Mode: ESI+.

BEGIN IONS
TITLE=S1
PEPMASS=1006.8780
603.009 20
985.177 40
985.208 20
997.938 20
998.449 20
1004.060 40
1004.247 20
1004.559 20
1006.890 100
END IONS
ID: Best ion formula, uncertain: C65H116NO6+. The spectrum may be mixed. Eluted at 480 s.

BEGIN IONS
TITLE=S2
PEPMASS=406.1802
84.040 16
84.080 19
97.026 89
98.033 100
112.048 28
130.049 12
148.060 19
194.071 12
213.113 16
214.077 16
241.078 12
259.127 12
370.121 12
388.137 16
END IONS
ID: Fragments with one fitting formula: 84.080 C5H10N+. Commonly read as 84.080 (lysine or pipecolate immonium), though other structures fit. Eluted at 483 s.

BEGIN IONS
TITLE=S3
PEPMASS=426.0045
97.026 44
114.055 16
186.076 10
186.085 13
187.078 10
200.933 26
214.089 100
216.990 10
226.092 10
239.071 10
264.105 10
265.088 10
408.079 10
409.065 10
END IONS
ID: Fragments with one fitting formula: 114.055 C5H8NO2+. The spectrum may be mixed. Eluted at 486 s.

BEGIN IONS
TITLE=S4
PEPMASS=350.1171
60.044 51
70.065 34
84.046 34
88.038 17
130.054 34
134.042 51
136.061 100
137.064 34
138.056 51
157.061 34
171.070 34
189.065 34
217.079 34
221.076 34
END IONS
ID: Precursor loses C5H7NO3 to 221.076. Fragments with one fitting formula: 88.038 C3H6NO2+, 84.046 C4H6NO+, 70.065 C4H8N+, 60.044 C2H6NO+. Commonly read as 84.046 (glutamate or glutamine fragment), 70.065 (proline immonium), though other structures fit. The spectrum may be mixed. Eluted at 476 s.

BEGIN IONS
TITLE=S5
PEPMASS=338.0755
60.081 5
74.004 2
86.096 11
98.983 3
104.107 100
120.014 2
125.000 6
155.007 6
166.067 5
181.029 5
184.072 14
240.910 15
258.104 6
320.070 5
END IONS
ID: Fragments with one fitting formula: 104.107 C5H14NO+, 86.096 C5H12N+. Commonly read as 104.107 (choline), though other structures fit. The spectrum may be mixed. Eluted at 486 s.

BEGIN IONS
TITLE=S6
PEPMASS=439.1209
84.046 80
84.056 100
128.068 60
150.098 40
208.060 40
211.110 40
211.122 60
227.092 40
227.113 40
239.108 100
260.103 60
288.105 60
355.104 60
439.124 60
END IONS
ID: Fragments with one fitting formula: 84.046 C4H6NO+. Commonly read as 84.046 (glutamate or glutamine fragment), though other structures fit. Formula candidates: C14H24N4O10P+, score 0.13; C19H20N4NaO7+, score 0.10. Eluted at 481 s.

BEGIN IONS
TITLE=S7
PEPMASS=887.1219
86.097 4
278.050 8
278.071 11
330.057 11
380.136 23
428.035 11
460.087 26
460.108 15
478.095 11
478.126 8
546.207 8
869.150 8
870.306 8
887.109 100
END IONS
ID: Fragments with one fitting formula: 86.097 C5H12N+. The spectrum may be mixed. Eluted at 489 s.

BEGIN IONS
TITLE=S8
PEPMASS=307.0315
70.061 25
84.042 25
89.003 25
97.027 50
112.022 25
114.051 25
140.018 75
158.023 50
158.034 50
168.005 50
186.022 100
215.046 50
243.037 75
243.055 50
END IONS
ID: Formula candidates: C12H11N4O2S2+, score 0.15. Eluted at 484 s.

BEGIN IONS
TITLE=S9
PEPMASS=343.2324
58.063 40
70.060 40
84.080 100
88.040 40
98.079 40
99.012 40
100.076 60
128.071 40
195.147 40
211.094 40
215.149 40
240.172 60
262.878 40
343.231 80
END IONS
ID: Fragments with one fitting formula: 88.040 C3H6NO2+, 84.080 C5H10N+. Commonly read as 84.080 (lysine or pipecolate immonium), though other structures fit. The spectrum may be mixed. Eluted at 488 s.

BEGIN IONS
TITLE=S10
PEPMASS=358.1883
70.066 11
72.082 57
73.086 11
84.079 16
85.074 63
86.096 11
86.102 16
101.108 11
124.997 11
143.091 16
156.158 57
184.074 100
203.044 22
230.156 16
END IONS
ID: Fragments with one fitting formula: 101.108 C5H13N2+, 86.096 C5H12N+, 72.082 C4H10N+, 70.066 C4H8N+. Eluted at 489 s.

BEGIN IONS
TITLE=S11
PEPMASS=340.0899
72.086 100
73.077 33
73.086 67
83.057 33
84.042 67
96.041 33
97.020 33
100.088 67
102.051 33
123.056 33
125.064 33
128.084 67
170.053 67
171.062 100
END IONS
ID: Best ion formula, uncertain: C11H18NO11+. This ion alone may not settle the call. Much of the strong signal is not assigned to this ion. Eluted at 480 s.

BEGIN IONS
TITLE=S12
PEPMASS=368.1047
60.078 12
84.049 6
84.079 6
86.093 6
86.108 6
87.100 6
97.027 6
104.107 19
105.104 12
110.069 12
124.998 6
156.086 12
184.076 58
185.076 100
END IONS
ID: Fragments with one fitting formula: 104.107 C5H14NO+. Commonly read as 104.107 (choline), though other structures fit. The spectrum may be mixed. Eluted at 489 s.

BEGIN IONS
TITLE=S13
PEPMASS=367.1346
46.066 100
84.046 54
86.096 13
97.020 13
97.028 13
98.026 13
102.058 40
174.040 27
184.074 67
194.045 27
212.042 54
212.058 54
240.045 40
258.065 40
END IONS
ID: Fragments with one fitting formula: 86.096 C5H12N+, 84.046 C4H6NO+, 46.066 C2H8N+. Commonly read as 84.046 (glutamate or glutamine fragment), though other structures fit. Eluted at 485 s.

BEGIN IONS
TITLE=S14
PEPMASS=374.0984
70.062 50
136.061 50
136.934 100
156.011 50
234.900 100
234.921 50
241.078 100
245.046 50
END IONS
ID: Composition C12H21N3NaO7S+; not identified further. This ion alone may not settle the call. Eluted at 481 s.

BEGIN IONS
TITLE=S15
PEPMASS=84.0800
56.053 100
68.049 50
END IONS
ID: Composition C5H10N+; not identified further. A better scan would help confirm this. Much of the strong signal is not assigned to this ion. The spectrum may be mixed. Eluted at 487 s.

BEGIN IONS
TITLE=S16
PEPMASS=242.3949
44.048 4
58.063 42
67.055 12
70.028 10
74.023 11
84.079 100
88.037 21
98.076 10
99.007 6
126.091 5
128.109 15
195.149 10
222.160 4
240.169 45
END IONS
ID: Unassigned. The spectrum may be mixed. Eluted at 488 s.

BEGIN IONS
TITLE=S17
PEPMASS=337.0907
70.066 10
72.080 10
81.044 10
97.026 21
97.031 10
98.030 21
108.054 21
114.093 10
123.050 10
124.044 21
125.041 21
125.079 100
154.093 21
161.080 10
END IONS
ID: Fragments with one fitting formula: 72.080 C4H10N+, 70.066 C4H8N+. The spectrum may be mixed. Eluted at 479 s.

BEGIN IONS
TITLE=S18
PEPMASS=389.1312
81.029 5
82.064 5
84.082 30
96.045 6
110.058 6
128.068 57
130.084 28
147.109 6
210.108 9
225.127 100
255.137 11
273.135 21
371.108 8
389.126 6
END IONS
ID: Fragments with one fitting formula: 96.045 C5H6NO+, 84.082 C5H10N+. Commonly read as 84.082 (lysine or pipecolate immonium), though other structures fit. Eluted at 482 s.

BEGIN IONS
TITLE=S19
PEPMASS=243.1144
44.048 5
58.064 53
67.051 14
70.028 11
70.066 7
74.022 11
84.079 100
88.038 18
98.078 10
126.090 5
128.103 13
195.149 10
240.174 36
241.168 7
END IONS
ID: Fragments with one fitting formula: 88.038 C3H6NO2+, 70.066 C4H8N+, 70.028 C3H4NO+, 58.064 C3H8N+. Eluted at 488 s.

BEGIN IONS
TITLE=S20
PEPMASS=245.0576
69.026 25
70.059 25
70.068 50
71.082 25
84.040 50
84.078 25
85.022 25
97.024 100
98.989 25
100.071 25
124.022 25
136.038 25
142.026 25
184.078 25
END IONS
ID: Best ion formula, uncertain: C7H14N2NaO4S+. This ion alone may not settle the call. Much of the strong signal is not assigned to this ion. Eluted at 476 s.

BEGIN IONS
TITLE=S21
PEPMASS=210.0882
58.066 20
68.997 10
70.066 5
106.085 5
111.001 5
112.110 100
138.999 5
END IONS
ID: Best ion formula, uncertain: C9H17KNO2+. This ion alone may not settle the call. Much of the strong signal is not assigned to this ion. Eluted at 488 s.

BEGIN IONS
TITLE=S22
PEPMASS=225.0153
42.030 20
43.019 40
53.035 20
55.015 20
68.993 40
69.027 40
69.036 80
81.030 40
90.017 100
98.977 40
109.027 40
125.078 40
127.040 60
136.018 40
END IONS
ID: Precursor loses H3PO4 to 127.040. Fragments with one fitting formula: 43.019 C2H3O+. Eluted at 481 s.

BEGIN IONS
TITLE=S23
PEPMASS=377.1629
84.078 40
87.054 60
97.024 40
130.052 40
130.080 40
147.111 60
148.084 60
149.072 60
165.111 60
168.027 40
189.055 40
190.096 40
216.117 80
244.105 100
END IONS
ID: Fragments with one fitting formula: 147.111 C6H15N2O2+, 87.054 C3H7N2O+. The spectrum may be mixed. Eluted at 480 s.

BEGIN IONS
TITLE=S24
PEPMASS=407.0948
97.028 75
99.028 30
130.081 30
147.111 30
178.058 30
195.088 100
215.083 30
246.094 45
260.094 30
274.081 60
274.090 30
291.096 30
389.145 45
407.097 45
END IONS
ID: Fragments with one fitting formula: 147.111 C6H15N2O2+. Formula candidates: C15H23N2O7S2+, score 0.12. The spectrum may be mixed. Eluted at 484 s.

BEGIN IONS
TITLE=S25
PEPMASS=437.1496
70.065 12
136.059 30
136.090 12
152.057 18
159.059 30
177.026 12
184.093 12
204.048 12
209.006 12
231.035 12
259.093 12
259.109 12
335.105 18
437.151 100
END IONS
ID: Formula candidates: C22H24F3N2O2S+, score 0.71; C19H25N4O6S+, score 0.08. Top candidate: [M+H]+ of C22H23F3N2O2S. Under C22H24F3N2O2S+: fragment formulas: 159.059 C6H11N2OS+, 136.059 C5H11FNS+, 70.065 C4H8N+. Eluted at 485 s.

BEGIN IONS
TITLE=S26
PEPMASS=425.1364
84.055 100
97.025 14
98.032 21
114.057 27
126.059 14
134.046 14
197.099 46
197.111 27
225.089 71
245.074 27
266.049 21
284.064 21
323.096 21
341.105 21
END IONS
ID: Fragments with one fitting formula: 84.055 C3H6N3+. The spectrum may be mixed. Eluted at 482 s.

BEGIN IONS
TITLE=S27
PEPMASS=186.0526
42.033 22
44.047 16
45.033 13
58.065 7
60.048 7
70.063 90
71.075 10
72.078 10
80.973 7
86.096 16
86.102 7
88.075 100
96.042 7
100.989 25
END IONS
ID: Tentatively 2-(2-hydroxyethylamino)ethyl dihydrogen phosphate, O=P(O)(O)OCCNCCO (C4H12NO5P, [M+H]+). The spectrum may be mixed. Eluted at 481 s.

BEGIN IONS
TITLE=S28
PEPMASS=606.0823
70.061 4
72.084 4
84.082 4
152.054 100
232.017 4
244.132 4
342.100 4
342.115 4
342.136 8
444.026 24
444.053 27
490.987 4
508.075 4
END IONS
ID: Likely Guanosine diphosphate mannose, Nc1nc2c(ncn2C2OC(COP(=O)(O)OP(=O)(O)OC3OC(CO)C(O)C(O)C3O)C(O)C2O)c(=O)[nH]1 or a close isomer (C16H25N5O16P2, [M+H]+). Likely class: Purine nucleotides. A better scan would help confirm this. Eluted at 478 s.
Assigned peaks: 84.082: C5H10N+
Ranked candidates for C16H25N5O16P2 [M+H]+: Guanosine diphosphate mannose, Nc1nc2c(ncn2C2OC(COP(=O)(O)OP(=O)(O)OC3OC(CO)C(O)C(O)C3O)C(O)C2O)c(=O)[nH]1: 0.77; something else: 0.23

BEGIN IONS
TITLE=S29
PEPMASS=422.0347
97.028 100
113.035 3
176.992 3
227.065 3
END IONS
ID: Likely Uridine 5'-diphosphate, O=c1ccn(C2OC(COP(=O)(O)OP(=O)(O)O)C(O)C2O)c(=O)[nH]1 (C9H14N2O12P2, [M+NH4]+). Likely class: Pyrimidine nucleotides. Eluted at 477 s.
Assigned peaks: 97.028: C5H5O2+
Ranked candidates for C9H14N2O12P2 [M+NH4]+: Uridine 5'-diphosphate, O=c1ccn(C2OC(COP(=O)(O)OP(=O)(O)O)C(O)C2O)c(=O)[nH]1: 0.88; something else: 0.12

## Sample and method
Species: Homo sapiens
Instrument: ABI Sciex 6600 TripleTOF
Material: Cultured cells
Strain: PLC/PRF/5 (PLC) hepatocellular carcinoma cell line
Genotype: circLARP2 knockout
Sample: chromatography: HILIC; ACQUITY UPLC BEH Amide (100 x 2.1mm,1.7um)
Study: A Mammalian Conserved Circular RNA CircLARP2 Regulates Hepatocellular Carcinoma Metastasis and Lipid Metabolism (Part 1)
